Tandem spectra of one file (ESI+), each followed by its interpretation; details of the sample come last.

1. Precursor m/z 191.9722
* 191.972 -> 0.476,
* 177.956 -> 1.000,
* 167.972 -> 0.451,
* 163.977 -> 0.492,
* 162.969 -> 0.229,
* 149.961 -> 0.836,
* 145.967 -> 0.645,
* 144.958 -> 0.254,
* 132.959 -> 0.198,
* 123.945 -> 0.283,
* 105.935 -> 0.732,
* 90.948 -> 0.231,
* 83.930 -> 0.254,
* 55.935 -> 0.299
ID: Likely inorganic or metal-containing ion. The spectrum may be mixed. It comes off at 237 s. Collision energy 40.

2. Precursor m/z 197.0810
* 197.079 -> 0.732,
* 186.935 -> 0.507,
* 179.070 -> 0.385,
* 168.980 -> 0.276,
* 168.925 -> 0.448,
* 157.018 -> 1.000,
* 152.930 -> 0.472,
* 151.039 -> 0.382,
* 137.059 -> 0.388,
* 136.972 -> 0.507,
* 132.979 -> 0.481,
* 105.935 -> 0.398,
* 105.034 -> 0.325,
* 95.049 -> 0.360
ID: Losses from the precursor: H2O to 179.070, C2H6O to 151.039, C2H4O2 to 137.059. Small ions: 95.049 C6H7O+. The spectrum may be mixed. It comes off at 234 s. Collision energy 40.

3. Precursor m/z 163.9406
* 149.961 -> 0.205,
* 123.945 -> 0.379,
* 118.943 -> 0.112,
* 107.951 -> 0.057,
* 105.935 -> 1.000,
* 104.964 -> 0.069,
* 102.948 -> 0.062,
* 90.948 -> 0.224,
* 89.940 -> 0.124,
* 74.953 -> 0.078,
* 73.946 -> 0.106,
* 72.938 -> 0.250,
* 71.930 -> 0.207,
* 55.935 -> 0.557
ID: Likely inorganic or metal-containing ion. The spectrum may be mixed. It comes off at 235 s. Collision energy 40.

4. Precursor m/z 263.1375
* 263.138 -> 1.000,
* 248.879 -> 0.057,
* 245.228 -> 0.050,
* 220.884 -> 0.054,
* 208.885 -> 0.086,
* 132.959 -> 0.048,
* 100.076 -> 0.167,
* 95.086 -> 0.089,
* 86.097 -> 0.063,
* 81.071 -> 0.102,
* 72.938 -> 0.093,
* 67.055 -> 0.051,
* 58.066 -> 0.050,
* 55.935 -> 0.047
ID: Small ions: 100.076 C5H10NO+, 95.086 C7H11+, 86.097 C5H12N+, 81.071 C6H9+, 67.055 C5H7+, 58.066 C3H8N+. Commonly read as 86.097 (leucine or isoleucine immonium), though other structures fit. The spectrum may be mixed. It comes off at 237 s. Collision energy 40.

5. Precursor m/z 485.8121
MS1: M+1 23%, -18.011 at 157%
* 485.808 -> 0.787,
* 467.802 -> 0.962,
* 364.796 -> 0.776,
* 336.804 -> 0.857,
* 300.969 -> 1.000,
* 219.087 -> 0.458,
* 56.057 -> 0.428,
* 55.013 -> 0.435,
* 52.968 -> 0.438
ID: Likely inorganic or metal-containing ion. It comes off at 236 s. Collision energy 40.

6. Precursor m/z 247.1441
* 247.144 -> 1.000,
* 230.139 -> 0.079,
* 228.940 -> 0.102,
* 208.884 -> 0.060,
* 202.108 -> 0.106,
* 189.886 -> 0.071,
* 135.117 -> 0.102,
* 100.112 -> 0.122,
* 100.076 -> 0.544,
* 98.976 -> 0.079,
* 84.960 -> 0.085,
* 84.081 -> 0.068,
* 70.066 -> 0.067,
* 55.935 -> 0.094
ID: Small ions: 135.117 C10H15+, 100.112 C6H14N+, 100.076 C5H10NO+, 84.081 C5H10N+, 70.066 C4H8N+. The spectrum may be mixed. It comes off at 235 s. Collision energy 40.

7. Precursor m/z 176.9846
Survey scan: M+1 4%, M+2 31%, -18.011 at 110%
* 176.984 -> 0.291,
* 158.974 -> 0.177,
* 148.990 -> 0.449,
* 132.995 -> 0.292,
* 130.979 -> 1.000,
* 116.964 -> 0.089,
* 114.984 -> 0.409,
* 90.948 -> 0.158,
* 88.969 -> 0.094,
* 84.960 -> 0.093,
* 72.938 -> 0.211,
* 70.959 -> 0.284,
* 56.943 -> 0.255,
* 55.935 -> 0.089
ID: Likely inorganic or metal-containing ion. It comes off at 236 s. Collision energy 40.

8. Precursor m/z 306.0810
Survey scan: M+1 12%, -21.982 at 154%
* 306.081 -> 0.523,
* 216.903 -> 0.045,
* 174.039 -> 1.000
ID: Likely Guanosine, Nc1nc2c(ncn2C2OC(CO)C(O)C2O)c(=O)[nH]1 or a close isomer (C10H13N5O5, [M+Na]+). It comes off at 235 s. Collision energy 40.
Chance of each structure for C10H13N5O5 [M+Na]+: Guanosine, Nc1nc2c(ncn2C2OC(CO)C(O)C2O)c(=O)[nH]1, p=0.38; other, p=0.62
Annotated peaks: m/z 306.081 C10H13N5NaO5+ (precursor); m/z 174.039 C5H5N5NaO+ loss of C5H8O4

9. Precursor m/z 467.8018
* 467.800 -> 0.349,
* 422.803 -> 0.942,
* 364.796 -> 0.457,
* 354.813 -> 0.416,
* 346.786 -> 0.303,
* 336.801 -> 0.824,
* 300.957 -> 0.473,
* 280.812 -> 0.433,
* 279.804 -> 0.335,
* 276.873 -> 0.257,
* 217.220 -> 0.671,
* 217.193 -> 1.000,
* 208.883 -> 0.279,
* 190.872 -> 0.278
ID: Likely inorganic or metal-containing ion. It comes off at 235 s. Collision energy 40.

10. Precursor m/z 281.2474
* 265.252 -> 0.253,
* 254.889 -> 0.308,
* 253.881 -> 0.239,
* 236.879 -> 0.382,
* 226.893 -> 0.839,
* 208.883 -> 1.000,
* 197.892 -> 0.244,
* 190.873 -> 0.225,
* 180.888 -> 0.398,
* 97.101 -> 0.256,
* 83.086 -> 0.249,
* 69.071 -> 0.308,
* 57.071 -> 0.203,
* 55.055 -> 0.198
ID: Small ions: 97.101 C7H13+, 83.086 C6H11+, 69.071 C5H9+, 57.071 C4H9+, 55.055 C4H7+. The spectrum may be mixed. It comes off at 235 s. Collision energy 40.

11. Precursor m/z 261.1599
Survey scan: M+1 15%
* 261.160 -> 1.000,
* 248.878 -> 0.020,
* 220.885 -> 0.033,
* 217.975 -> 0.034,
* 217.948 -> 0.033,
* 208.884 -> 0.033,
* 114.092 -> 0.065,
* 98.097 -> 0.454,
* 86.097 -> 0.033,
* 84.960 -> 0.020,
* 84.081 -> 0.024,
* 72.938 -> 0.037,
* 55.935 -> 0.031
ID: Small ions: 114.092 C6H12NO+, 98.097 C6H12N+, 86.097 C5H12N+, 84.081 C5H10N+. Candidate ion formulas, none certain: C15H21N2O2+ (score 0.31, explains 39%). It comes off at 234 s. Collision energy 40.

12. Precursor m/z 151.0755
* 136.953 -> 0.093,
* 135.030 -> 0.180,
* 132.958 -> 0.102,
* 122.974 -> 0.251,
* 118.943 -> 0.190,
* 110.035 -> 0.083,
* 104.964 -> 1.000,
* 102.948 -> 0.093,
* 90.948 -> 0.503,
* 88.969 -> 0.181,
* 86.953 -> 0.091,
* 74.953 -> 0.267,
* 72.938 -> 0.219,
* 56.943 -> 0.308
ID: Likely inorganic or metal-containing ion. The spectrum may be mixed. It comes off at 235 s. Collision energy 40.

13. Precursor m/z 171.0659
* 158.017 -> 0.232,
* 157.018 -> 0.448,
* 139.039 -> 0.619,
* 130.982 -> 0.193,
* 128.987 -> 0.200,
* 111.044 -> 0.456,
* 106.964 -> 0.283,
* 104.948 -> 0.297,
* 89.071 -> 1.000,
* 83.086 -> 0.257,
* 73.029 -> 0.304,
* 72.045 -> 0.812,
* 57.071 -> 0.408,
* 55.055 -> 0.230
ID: Losses from the precursor: CH4O to 139.039, C2H4O2 to 111.044. Small ions: 139.039 C7H7O3+, 111.044 C6H7O2+, 89.071 C3H9N2O+, 83.086 C6H11+, 73.029 C3H5O2+, 57.071 C4H9+, 55.055 C4H7+. The spectrum may be mixed. It comes off at 236 s. Collision energy 40.

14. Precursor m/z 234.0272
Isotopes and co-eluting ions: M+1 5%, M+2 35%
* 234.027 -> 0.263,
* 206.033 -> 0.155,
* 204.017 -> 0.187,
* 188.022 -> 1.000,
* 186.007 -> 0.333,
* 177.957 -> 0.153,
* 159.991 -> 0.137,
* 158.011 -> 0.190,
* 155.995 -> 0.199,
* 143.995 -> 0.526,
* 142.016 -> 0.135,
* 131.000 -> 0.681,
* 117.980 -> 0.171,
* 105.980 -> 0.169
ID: Likely nickel adduct ion: NiC7H14NO4+. It comes off at 236 s. Collision energy 40.

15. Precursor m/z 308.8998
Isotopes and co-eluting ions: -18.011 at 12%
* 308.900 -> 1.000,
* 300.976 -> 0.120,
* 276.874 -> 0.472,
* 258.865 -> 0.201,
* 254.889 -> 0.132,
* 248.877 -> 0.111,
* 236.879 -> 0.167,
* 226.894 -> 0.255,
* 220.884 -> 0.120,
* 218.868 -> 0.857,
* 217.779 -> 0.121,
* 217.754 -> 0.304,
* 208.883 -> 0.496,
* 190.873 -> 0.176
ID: Likely inorganic or metal-containing ion. It comes off at 237 s. Collision energy 40.

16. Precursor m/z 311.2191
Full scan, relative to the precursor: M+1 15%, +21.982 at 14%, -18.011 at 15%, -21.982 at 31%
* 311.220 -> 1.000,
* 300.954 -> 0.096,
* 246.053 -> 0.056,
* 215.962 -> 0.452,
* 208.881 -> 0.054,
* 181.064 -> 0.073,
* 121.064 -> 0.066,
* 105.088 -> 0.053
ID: Ion formula probably C16H32NaO4+. This ion alone may not settle the call. It comes off at 236 s. Collision energy 40.

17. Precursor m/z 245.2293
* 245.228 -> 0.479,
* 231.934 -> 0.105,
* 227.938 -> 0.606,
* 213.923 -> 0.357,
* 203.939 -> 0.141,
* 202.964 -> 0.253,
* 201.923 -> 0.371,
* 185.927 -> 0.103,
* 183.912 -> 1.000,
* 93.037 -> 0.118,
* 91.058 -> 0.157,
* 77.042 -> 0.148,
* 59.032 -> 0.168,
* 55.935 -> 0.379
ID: Unassigned. The spectrum may be mixed. It comes off at 234 s. Collision energy 40.

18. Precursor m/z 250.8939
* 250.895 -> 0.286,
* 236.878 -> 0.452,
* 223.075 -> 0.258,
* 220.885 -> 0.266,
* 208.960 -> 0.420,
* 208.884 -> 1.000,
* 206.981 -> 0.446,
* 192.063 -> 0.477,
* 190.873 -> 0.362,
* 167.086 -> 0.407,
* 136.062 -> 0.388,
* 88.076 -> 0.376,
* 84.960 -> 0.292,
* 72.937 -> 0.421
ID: Likely inorganic or metal-containing ion. The spectrum may be mixed. It comes off at 236 s. Collision energy 40.

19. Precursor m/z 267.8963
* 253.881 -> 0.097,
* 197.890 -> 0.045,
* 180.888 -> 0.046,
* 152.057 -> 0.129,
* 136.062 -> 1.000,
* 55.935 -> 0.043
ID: Likely inorganic or metal-containing ion. The spectrum may be mixed. It comes off at 235 s. Collision energy 40.

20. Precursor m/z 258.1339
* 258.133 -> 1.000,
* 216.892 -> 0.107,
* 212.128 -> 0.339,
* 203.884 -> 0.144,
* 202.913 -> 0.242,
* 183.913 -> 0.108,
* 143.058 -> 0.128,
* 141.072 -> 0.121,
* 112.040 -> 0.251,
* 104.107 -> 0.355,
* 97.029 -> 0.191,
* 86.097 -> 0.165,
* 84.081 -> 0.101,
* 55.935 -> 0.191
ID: Ion formula probably C12H20NO5+. This ion alone may not settle the call. It comes off at 235 s. Collision energy 40.

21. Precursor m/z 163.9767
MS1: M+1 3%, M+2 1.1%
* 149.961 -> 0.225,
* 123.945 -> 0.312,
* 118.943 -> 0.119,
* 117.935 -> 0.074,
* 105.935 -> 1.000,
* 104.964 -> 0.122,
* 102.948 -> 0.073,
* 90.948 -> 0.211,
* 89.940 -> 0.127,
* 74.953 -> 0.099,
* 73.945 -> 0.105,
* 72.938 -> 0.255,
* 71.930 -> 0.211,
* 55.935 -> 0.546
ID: Likely inorganic or metal-containing ion. It comes off at 237 s. Collision energy 40.

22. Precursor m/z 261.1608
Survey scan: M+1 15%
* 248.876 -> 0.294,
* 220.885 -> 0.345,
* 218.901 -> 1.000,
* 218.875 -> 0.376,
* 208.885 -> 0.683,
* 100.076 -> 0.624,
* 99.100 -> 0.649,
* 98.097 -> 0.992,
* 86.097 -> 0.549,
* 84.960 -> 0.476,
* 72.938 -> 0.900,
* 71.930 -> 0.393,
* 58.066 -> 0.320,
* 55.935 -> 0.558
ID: Small ions: 100.076 C5H10NO+, 98.097 C6H12N+, 86.097 C5H12N+, 58.066 C3H8N+. Commonly read as 86.097 (leucine or isoleucine immonium), though other structures fit. It comes off at 234 s. Collision energy 40.

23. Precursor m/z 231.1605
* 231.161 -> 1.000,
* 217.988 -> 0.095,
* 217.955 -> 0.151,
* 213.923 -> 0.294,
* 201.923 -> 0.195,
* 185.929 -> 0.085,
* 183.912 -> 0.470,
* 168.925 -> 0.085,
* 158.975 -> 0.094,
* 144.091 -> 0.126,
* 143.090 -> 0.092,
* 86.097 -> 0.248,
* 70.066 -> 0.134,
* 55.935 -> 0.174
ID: Small ions: 70.066 C4H8N+. Commonly read as 70.066 (proline immonium), though other structures fit. The spectrum may be mixed. It comes off at 234 s. Collision energy 40.

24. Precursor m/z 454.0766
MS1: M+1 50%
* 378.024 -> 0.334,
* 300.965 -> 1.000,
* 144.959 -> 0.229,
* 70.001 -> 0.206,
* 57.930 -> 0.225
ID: Likely inorganic or metal-containing ion. It comes off at 235 s. Collision energy 40.

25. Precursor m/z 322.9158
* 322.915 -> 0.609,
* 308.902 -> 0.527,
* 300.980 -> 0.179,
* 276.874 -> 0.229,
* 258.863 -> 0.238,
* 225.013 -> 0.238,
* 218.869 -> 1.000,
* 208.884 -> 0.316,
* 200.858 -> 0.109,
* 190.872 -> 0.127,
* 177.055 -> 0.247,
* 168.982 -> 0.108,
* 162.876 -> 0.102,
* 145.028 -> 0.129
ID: Likely inorganic or metal-containing ion. It comes off at 234 s. Collision energy 40.

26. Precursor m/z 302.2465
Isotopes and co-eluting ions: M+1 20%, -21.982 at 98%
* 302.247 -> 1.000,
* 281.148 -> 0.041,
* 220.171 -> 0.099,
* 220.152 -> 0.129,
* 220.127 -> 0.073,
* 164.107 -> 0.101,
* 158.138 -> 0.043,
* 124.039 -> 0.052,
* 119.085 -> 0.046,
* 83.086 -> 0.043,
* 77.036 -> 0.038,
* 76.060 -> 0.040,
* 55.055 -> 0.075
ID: Ion formula probably C20H32NO+. This scan alone may not settle the call. It comes off at 236 s. Collision energy 40.

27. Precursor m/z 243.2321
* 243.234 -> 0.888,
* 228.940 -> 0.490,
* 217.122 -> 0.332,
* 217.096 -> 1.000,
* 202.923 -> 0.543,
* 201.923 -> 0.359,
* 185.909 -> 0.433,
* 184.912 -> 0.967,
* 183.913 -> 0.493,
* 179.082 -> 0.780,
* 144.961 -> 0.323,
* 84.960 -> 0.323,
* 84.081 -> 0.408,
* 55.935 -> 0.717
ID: Likely inorganic or metal-containing ion. The spectrum may be mixed. It comes off at 236 s. Collision energy 40.

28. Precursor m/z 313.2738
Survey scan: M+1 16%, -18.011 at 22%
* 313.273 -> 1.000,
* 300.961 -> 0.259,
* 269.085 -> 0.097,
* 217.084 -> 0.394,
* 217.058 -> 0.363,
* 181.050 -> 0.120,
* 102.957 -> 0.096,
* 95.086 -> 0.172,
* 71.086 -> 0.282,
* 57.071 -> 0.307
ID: Ion formula probably C19H37O3+. It comes off at 235 s. Collision energy 40.

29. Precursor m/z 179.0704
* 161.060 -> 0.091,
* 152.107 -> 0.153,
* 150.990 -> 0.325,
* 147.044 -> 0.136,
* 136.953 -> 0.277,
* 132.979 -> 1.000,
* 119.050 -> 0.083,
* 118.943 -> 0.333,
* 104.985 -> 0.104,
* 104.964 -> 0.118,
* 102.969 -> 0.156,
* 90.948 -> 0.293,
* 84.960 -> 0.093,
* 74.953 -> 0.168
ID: Ion formula probably C10H11O3+. This spectrum alone may not be enough to confirm it. Some main peaks are unassigned, so the spectrum may be mixed. The spectrum may be mixed. It comes off at 237 s. Collision energy 40.

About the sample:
Organism or sample type: Triticum aestivum
Mass spectrometer: Thermo Q Exactive HF-X Orbitrap
Run details: material: grain; strain: Zhoumai 22; extract: 80% methanol; method: positive polarity, C18; chromatography: Reversed phase; Thermo Hypersil GOLD C18 (100 x 2.1mm, 1.9um); cultivar: ZM22
Title: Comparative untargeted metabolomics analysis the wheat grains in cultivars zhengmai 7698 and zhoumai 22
